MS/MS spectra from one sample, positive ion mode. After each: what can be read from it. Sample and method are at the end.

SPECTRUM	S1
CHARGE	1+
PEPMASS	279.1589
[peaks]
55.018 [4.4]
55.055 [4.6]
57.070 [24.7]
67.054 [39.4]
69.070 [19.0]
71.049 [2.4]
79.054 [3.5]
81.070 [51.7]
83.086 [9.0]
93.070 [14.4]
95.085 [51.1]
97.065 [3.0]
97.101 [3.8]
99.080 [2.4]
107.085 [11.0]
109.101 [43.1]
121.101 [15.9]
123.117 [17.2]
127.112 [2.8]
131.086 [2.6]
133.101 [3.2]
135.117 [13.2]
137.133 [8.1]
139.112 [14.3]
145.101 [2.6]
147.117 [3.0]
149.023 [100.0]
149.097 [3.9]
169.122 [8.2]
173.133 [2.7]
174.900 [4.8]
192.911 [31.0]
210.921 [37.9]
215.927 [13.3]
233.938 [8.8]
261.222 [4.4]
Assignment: [M+H]+ of C16H22O4; a weak lead is Dibutyl phthalate, CCCCOC(=O)c1ccccc1C(=O)OCCCC or something close to it. Class: Benzene and substituted derivatives. Confidence 0.64. Eluted at 7.5 min.
Chance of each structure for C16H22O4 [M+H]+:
Dibutyl phthalate, CCCCOC(=O)c1ccccc1C(=O)OCCCC: 0.64
Diisobutyl phthalate, CC(C)COC(=O)c1ccccc1C(=O)OCC(C)C: 0.06
none of these: 0.30
Peak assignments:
55.018 = C3H3O+
55.055 = C4H7+
57.070 = C4H9+
67.054 = C5H7+
69.070 = C5H9+
81.070 = C6H9+
83.086 = C6H11+
93.070 = C7H9+
95.085 = C7H11+
107.085 = C8H11+
109.101 = C8H13+
121.101 = C9H13+
123.117 = C9H15+
135.117 = C10H15+
137.133 = C10H17+
139.112 = C9H15O+
149.023 = C8H5O3+
169.122 = C10H17O2+

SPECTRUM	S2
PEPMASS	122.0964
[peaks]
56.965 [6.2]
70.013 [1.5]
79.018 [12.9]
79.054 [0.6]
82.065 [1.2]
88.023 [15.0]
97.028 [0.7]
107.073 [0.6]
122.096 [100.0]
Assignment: Best ion formula, uncertain: C8H12N+. This spectrum alone may not be enough to confirm it. Eluted at 7.5 min.

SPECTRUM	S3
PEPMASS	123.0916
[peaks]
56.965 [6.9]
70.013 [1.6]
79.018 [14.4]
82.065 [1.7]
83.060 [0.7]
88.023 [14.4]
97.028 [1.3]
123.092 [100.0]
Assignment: Best ion formula, uncertain: C7H11N2+. This spectrum alone may not be enough to confirm it. Eluted at 7.5 min.

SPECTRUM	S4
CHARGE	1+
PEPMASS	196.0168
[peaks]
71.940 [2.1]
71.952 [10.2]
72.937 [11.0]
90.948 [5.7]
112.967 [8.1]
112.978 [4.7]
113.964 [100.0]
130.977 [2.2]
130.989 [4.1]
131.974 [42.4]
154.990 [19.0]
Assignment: Likely inorganic or metal-containing ion. Confidence 0.80. Eluted at 7.5 min.

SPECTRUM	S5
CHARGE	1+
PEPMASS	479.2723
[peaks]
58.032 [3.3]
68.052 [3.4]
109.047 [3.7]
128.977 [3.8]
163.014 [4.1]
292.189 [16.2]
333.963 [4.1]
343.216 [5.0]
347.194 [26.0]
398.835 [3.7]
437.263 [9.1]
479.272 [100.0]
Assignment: Best ion formula, uncertain: C23H40N2NaO7+. Confidence 0.76. Eluted at 7.4 min.
Peak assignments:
292.189 = C15H27NNaO3+
347.194 = C17H28N2NaO4+
437.263 = C21H38N2NaO6+ loss of C2H2O
479.272 = C23H40N2NaO7+ precursor

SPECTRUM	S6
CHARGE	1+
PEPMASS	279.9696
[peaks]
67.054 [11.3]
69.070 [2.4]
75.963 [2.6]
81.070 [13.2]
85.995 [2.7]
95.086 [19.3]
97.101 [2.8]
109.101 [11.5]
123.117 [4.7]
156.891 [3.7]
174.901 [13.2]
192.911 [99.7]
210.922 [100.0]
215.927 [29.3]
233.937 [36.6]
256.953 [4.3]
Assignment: Likely inorganic or metal-containing ion. Confidence 0.80. Eluted at 7.4 min.

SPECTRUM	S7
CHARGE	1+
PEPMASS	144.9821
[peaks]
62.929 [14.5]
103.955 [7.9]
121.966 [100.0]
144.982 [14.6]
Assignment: Likely inorganic or metal-containing ion. Confidence 0.80. Eluted at 7.5 min.

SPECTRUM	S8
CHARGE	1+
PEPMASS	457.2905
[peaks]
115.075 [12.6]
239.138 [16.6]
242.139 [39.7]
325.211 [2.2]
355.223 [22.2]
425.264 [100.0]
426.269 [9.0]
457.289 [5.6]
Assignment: Best ion formula, uncertain: C23H41N2O7+. Confidence 0.64. Eluted at 7.4 min.
Peak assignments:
115.075 = C6H11O2+
239.138 = C12H19N2O3+
242.139 = C12H20NO4+
355.223 = C18H31N2O5+
425.264 = C22H37N2O6+ loss of CH4O
457.289 = C23H41N2O7+ precursor

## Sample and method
Organism listed for the study: Mammalia
Instrument: Q Exactive
Sample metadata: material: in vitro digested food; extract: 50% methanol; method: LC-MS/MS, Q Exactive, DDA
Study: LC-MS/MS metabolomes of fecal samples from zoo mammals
